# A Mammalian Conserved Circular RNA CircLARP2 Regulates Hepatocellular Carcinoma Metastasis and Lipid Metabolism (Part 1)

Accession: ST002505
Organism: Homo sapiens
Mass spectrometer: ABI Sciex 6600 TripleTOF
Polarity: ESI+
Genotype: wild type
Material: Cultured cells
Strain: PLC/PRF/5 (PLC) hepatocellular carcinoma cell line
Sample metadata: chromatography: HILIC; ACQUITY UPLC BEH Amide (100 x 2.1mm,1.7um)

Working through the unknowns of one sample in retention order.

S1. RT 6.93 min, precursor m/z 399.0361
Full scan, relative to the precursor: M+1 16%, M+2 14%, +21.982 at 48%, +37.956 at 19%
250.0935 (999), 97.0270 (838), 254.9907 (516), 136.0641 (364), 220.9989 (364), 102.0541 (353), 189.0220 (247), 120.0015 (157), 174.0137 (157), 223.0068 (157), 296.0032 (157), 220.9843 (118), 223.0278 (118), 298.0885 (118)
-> Precursor loses C6H8O6 to 223.0068. By mass alone: 102.0541 C4H8NO2+.

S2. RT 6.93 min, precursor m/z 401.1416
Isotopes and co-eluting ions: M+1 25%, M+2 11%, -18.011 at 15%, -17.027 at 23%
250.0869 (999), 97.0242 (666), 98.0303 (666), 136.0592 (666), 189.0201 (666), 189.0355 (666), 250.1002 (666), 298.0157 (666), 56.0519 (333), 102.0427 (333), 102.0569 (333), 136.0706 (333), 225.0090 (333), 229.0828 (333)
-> Ion formula C14H26KN4O7+; adduct and structure open. Another ion of the same compound would help confirm this.

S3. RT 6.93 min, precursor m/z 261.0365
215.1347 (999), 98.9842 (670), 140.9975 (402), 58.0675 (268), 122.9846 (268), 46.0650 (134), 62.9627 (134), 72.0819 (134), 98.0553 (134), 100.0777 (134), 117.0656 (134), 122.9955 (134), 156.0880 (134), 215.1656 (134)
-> Tentative composition C6H14O9P+. This scan alone may not settle the call. Much of the strong signal is not assigned to this ion. The spectrum may be mixed.

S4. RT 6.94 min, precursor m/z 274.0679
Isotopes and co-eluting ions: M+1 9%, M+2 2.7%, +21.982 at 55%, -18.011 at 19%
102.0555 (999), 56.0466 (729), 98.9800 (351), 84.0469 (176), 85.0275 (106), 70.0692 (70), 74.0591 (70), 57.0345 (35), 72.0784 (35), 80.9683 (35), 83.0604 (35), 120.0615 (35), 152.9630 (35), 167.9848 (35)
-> By mass alone: 102.0555 C4H8NO2+, 74.0591 C3H8NO+.

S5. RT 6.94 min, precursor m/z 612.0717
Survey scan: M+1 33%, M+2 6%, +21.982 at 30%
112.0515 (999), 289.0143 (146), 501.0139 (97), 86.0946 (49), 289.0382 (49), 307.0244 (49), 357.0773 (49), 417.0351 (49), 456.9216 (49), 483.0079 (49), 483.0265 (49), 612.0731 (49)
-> Tentative composition C18H24N5O15P2+. This scan alone may not settle the call.
Candidates for C18H23N5O15P2 [M+H]+, with the chance of each: Nc1ccn(C2OC3COP(=O)(O)OC4C(COP(=O)(O)OC3C2O)OC(n2ccc(=O)[nH]c2=O)C4O)c(=O)n1, p=14%; not listed, p=86%

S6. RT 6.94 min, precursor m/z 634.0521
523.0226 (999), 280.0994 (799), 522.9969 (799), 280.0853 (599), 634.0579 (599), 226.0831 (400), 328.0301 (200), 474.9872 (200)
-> Tentative composition C18H23N5NaO15P2+. Another ion of the same compound would help confirm this. The spectrum may be mixed.

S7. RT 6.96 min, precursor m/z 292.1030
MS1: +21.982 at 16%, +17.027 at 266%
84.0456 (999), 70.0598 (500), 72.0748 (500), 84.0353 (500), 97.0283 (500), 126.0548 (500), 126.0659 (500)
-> Tentative composition C11H18NO8+. Another ion of the same compound would help confirm this.
Assigned peaks: 84.0456 C4H6NO+; 97.0283 C5H5O2+; 126.0548 C6H8NO2+

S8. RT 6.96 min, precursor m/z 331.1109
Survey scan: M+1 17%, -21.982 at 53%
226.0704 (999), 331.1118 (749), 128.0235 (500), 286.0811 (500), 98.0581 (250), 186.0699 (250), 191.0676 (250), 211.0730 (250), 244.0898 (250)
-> Ion C11H20N2NaO8+, likely [M+Na]+ of C11H20N2O8; structure open. Another ion of the same compound would help confirm this.
Assigned peaks: 98.0581 C3H9NNaO+; 191.0676 C9H12NaO3+; 226.0704 C10H12NO5+; 331.1118 C11H20N2NaO8+ (precursor)

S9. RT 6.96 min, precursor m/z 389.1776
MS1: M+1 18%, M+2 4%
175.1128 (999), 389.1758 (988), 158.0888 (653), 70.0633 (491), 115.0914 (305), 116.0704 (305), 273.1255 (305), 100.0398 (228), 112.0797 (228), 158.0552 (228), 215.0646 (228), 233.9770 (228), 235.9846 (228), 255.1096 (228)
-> By mass alone: 116.0704 C5H10NO2+, 100.0398 C4H6NO2+.

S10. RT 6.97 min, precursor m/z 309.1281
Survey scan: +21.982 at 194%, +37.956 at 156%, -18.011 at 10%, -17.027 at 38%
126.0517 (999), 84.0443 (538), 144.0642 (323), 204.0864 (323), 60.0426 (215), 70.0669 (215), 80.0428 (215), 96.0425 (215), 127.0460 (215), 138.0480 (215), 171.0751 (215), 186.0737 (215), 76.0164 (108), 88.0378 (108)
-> Tentative composition C11H21N2O8+.

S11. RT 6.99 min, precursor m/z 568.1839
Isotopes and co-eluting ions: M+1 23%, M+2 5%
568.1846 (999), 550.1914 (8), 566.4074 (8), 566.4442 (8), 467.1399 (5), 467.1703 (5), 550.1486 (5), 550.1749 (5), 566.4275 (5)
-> Ion formula C20H35NNaO16+; adduct and structure open. Another ion of the same compound would help confirm this.

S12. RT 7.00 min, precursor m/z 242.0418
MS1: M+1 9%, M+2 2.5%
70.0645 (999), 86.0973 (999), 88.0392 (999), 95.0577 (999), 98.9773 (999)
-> Tentative composition C6H13NO7P+. Another ion of the same compound would help confirm this.
Assigned peaks: 70.0645 C4H8N+; 86.0973 C5H12N+; 88.0392 C3H6NO2+

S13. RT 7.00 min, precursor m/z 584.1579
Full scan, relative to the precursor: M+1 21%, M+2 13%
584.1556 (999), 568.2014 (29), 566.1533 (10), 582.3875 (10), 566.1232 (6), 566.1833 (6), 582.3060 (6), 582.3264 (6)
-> Tentative composition C20H35KNO16+. Another ion of the same compound would help confirm this.

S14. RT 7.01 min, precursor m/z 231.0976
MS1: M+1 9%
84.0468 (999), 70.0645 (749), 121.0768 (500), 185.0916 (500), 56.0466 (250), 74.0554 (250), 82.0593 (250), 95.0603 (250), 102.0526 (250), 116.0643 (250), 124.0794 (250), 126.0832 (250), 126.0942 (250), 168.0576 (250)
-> Tentative composition C9H15N2O5+. This scan alone may not settle the call. Much of the strong signal is not assigned to this ion.

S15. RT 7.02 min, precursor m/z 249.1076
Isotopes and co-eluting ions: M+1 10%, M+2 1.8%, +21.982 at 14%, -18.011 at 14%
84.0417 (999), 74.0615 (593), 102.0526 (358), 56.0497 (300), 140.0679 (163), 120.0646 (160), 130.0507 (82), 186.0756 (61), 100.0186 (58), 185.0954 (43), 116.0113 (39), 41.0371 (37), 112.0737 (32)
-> Tentative composition C9H17N2O6+. Another ion of the same compound would help confirm this.

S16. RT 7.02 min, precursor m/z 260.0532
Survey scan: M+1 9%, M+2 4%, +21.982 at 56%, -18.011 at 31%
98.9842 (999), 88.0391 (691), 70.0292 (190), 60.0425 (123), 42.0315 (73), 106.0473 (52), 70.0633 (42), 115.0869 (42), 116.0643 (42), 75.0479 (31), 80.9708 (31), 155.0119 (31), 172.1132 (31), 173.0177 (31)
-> Tentatively glycero-3-phosphoserine, NC(COP(=O)(O)OCC(O)CO)C(=O)O (C6H14NO8P, [M+H]+). Likely class: Glycerophospholipids. This scan alone may not settle the call.
Assigned peaks: 70.0292 C3H4NO+; 88.0391 C3H6NO2+; 98.9842 H4O4P+
Candidates for C6H14NO8P [M+H]+, with the chance of each: glycero-3-phosphoserine, NC(COP(=O)(O)OCC(O)CO)C(=O)O, p=58%; NC(COP(=O)(O)OC(CO)CO)C(=O)O, p=5%; not listed, p=37%

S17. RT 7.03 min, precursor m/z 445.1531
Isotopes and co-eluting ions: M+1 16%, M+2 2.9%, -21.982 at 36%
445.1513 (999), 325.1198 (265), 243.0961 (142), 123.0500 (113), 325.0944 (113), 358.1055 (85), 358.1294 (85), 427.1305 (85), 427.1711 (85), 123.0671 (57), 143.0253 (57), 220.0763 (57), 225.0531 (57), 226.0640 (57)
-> Unassigned.

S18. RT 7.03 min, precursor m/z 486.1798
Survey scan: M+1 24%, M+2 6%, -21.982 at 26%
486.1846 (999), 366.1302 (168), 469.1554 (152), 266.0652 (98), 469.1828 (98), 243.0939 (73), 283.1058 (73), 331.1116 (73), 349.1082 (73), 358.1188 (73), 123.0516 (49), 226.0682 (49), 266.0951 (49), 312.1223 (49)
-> Precursor loses NH3 to 469.1554.

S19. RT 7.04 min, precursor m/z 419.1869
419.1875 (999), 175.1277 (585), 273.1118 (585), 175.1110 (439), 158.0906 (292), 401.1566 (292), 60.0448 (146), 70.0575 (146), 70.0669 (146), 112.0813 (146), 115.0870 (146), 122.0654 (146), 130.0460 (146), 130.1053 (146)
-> By mass alone: 115.0870 C5H11N2O+, 60.0448 C2H6NO+.

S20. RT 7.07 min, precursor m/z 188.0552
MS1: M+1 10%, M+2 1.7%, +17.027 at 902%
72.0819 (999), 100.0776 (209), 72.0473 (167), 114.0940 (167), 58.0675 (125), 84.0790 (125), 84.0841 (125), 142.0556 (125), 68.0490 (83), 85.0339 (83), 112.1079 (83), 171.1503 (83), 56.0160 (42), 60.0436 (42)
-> Ion formula C7H10NO5+; adduct and structure open. Much of the strong signal is not assigned to this ion.

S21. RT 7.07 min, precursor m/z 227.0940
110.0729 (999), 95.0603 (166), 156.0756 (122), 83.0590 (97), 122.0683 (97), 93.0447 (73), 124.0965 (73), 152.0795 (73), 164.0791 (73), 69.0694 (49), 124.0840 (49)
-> By mass alone: 95.0603 C5H7N2+. Tentative formulas, best first: C11H16ClN2O+, score 0.13.

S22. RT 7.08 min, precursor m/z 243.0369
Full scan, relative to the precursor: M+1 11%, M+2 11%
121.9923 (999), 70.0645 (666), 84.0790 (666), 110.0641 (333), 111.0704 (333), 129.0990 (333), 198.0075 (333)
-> Ion formula C7H12KN2O5+; adduct and structure open. Another ion of the same compound would help confirm this. Much of the strong signal is not assigned to this ion.

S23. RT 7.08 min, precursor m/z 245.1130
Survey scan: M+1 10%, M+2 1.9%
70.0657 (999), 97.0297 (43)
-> [M+H]+ of C10H16N2O5; a weak lead is Prolylglutamic acid, O=C(O)CCC(NC(=O)C1CCCN1)C(=O)O or something close to it. Likely class: Carboxylic acids and derivatives.
Assigned peaks: 70.0657 C4H8N+
Candidates for C10H16N2O5 [M+H]+, with the chance of each: Prolylglutamic acid, O=C(O)CCC(NC(=O)C1CCCN1)C(=O)O, p=62%; not listed, p=38%

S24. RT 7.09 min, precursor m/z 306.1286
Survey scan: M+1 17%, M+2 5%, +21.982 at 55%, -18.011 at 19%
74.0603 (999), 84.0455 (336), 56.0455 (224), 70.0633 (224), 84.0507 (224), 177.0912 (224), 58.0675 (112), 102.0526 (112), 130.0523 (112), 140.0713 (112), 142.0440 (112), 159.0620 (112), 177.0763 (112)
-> Tentative composition C11H20N3O7+.
Assigned peaks: 74.0603 C3H8NO+; 84.0455 C4H6NO+; 140.0713 C7H10NO2+; 177.0763 C7H13O5+
Candidates for C11H19N3O7 [M+H]+, with the chance of each: Glu-Thr-Gly, CC(O)C(NC(=O)C(N)CCC(=O)O)C(=O)NCC(=O)O, p=8%; gamma-Glu-Thr-Gly, CC(O)C(NC(=O)CCC(N)C(=O)O)C(=O)NCC(=O)O, p=6%; not listed, p=86%

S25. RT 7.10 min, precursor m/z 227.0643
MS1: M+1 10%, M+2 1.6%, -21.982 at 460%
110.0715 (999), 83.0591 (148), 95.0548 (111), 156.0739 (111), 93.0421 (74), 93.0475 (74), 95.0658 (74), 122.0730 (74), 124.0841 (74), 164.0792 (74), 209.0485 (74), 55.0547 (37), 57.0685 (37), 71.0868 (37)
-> [M+Na]+ of C7H12N2O5, probably Glutamylglycine, NC(CCC(=O)NCC(=O)O)C(=O)O. Likely class: Carboxylic acids and derivatives. Another ion of the same compound would help confirm this.
Assigned peaks: 93.0421 C3H6N2Na+

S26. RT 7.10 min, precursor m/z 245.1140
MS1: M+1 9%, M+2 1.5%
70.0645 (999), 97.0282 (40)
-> [M+H]+ of C10H16N2O5; a weak lead is Prolylglutamic acid, O=C(O)CCC(NC(=O)C1CCCN1)C(=O)O or something close to it. Likely class: Carboxylic acids and derivatives.
Assigned peaks: 70.0645 C4H8N+; 97.0282 C5H5O2+
Candidates for C10H16N2O5 [M+H]+, with the chance of each: Prolylglutamic acid, O=C(O)CCC(NC(=O)C1CCCN1)C(=O)O, p=62%; not listed, p=38%

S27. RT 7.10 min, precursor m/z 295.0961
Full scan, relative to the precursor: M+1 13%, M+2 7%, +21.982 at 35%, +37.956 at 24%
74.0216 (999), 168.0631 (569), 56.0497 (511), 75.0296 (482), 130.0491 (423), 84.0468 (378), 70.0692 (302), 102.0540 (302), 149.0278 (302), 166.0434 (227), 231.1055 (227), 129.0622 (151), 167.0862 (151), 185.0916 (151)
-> Ion C10H19N2O6S+, likely [M+H]+ of C10H18N2O6S; structure open. Likely class: Carboxylic acids and derivatives.
Assigned peaks: 56.0497 C3H6N+; 102.0540 C4H8NO2+; 130.0491 C5H8NO3+; 149.0278 C5H9O3S+; 185.0916 C8H13N2O3+
Candidates for C10H18N2O6S [M+H]+, with the chance of each: C[S+]([O-])CCC(NC(=O)C(N)CCC(=O)O)C(=O)O, p=30%; gamma-Glutamyl-methionine sulfoxide, C[S+]([O-])CCC(NC(=O)CCC(N)C(=O)O)C(=O)O, p=28%; not listed, p=42%

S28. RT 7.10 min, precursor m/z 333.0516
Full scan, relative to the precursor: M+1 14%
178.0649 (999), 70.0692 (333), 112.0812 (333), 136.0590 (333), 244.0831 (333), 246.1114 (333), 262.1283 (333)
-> Tentative composition C10H18KN2O6S+. Another ion of the same compound would help confirm this.

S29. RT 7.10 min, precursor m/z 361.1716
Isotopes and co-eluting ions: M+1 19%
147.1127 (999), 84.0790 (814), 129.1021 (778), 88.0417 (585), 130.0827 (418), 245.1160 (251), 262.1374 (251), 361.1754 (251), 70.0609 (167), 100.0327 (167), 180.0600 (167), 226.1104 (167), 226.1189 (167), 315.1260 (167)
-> Tentative composition C14H25N4O7+. This spectrum alone may not be enough to confirm it.
Assigned peaks: 129.1021 C6H13N2O+; 147.1127 C6H15N2O2+; 180.0600 C4H10N3O5+; 226.1189 C10H16N3O3+; 262.1374 C10H20N3O5+ (loss of C4H5NO2)
Candidates for C14H24N4O7 [M+H]+, with the chance of each: Val-Asn-Glu, CC(C)C(N)C(=O)NC(CC(N)=O)C(=O)NC(CCC(=O)O)C(=O)O, p=19%; not listed, p=81%
